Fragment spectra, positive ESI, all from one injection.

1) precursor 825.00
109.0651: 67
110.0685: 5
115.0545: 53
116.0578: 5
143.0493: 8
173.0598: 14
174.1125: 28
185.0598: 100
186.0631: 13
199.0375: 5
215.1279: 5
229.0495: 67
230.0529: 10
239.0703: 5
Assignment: By mass alone: 174.1125 C8H16NO3+, 115.0545 C9H7+, 109.0651 C7H9O+. Formula: undetermined. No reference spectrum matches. It comes off at 5.8 min.

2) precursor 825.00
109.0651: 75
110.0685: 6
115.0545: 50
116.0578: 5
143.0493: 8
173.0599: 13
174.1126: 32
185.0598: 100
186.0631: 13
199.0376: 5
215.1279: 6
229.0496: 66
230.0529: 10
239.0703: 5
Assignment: By mass alone: 174.1126 C8H16NO3+, 115.0545 C9H7+, 109.0651 C7H9O+. Formula: undetermined. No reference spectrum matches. It comes off at 5.8 min.

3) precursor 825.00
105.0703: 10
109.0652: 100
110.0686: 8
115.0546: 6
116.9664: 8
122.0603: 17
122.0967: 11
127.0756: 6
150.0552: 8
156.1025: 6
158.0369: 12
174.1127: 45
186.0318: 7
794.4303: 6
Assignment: By mass alone: 174.1127 C8H16NO3+, 122.0603 C7H8NO+, 109.0652 C7H9O+. Formula: undetermined. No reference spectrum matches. It comes off at 5.8 min.

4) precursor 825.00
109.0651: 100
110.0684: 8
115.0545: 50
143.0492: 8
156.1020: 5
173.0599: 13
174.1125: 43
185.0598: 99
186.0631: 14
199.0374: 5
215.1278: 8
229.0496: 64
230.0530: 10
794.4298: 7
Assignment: By mass alone: 174.1125 C8H16NO3+, 115.0545 C9H7+, 109.0651 C7H9O+. Formula: undetermined. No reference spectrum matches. It comes off at 5.8 min.

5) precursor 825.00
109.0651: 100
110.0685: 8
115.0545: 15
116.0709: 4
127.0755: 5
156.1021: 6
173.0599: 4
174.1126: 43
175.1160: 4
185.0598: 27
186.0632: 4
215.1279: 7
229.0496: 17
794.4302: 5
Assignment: By mass alone: 174.1126 C8H16NO3+, 115.0545 C9H7+, 109.0651 C7H9O+. Formula: undetermined. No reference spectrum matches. It comes off at 5.8 min.

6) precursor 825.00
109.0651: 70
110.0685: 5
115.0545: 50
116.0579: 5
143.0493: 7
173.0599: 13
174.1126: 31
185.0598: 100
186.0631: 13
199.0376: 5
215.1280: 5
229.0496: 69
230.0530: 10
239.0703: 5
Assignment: By mass alone: 174.1126 C8H16NO3+, 115.0545 C9H7+, 109.0651 C7H9O+. Formula: undetermined. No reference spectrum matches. It comes off at 5.8 min.

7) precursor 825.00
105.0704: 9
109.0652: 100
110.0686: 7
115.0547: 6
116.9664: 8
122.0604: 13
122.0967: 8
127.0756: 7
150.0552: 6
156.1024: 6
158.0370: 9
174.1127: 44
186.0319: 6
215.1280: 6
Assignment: By mass alone: 174.1127 C8H16NO3+, 122.0604 C7H8NO+, 109.0652 C7H9O+. Formula: undetermined. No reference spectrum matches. It comes off at 5.8 min.

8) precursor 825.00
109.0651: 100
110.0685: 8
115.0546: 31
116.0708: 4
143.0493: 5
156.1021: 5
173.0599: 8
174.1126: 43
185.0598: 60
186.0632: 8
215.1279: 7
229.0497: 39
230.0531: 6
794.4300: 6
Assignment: By mass alone: 174.1126 C8H16NO3+, 115.0546 C9H7+, 109.0651 C7H9O+. Formula: undetermined. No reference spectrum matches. It comes off at 5.8 min.

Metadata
Instrument: Q Exactive HF
Preparation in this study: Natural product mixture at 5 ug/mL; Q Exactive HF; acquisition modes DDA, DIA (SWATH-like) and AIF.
Sample metadata: material: mixture of natural product standards; run type: standard; method: all-ion fragmentation (AIF), Q Exactive HF; dose: 5 ug/mL
Data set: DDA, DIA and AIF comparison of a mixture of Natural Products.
